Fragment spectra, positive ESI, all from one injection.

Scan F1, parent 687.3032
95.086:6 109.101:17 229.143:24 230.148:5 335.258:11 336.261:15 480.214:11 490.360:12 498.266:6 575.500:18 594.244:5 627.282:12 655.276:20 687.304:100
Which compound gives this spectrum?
Ion formula probably C37H43N4O9+. This scan alone may not settle the call. Retention 5.5 min.
Assigned peaks: 687.304 = precursor; 655.276 = C36H39N4O8+ (loss of CH4O); 627.282 = C35H39N4O7+ (loss of C2H4O2); 594.244 = C31H36N3O9+ (loss of C6H7N); 498.266 = C32H36NO4+; 480.214 = C26H30N3O6+; 335.258 = C21H35O3+; 229.143 = C12H21O4+; 109.101 = C8H13+; 95.086 = C7H11+

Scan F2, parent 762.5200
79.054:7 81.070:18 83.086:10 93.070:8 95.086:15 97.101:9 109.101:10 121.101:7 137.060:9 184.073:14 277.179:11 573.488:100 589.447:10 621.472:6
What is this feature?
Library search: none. Formula: undetermined. Small ions: 121.101 C9H13+, 109.101 C8H13+, 97.101 C7H13+, 95.086 C7H11+, 93.070 C7H9+, 83.086 C6H11+, 81.070 C6H9+, 79.054 C6H7+. Retention 5.4 min.

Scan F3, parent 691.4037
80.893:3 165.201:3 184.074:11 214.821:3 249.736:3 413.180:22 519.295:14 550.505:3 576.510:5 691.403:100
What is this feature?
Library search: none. Formula candidates: C36H60NaO11+ (52% of fragment height). Retention 5.5 min.

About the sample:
Species: Cucumis melo
Mass spectrometer: q-exactive
Treatment: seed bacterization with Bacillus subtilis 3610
Time: 45 days plant
Material: leaf
Dataset: Bacterized plants 2 - control and 3610
